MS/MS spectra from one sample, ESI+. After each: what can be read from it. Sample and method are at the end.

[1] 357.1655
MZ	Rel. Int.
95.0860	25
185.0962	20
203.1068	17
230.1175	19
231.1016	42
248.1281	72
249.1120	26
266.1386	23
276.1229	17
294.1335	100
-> Best ion formula, uncertain: C16H25N2O7+. Retention time: 282 s.

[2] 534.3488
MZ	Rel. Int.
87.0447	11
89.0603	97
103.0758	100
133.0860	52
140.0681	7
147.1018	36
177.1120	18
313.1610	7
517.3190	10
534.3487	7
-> [M+NH4]+ of C23H48O12, probably COCCOCCOCCOCCOCCOCCOCCOCCOCCOCCOCCO. Class: Organooxygen compounds. Retention time: 290 s.
Structure candidates for C23H48O12 [M+NH4]+, most likely first: COCCOCCOCCOCCOCCOCCOCCOCCOCCOCCOCCO 76% | not listed 24%

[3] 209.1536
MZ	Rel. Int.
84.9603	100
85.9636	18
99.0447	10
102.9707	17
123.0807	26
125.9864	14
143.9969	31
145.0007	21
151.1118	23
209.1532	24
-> Composition C13H21O2+; not identified further. A better scan would help confirm this. Some main peaks are unassigned, so the spectrum may be mixed. Retention time: 293 s.

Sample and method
Species: Pseudo-nitzschia multiseries
Mass spectrometer: Q Exactive
Material: cell extract
Extract: 20% methanol
Method: Q Exactive, positive mode, top5 DDA
Data set: Pseudonitzschia Cell Extracts 191228
Tags: Pseudo-Nitzschia, Metabolomics, GNPS
MassIVE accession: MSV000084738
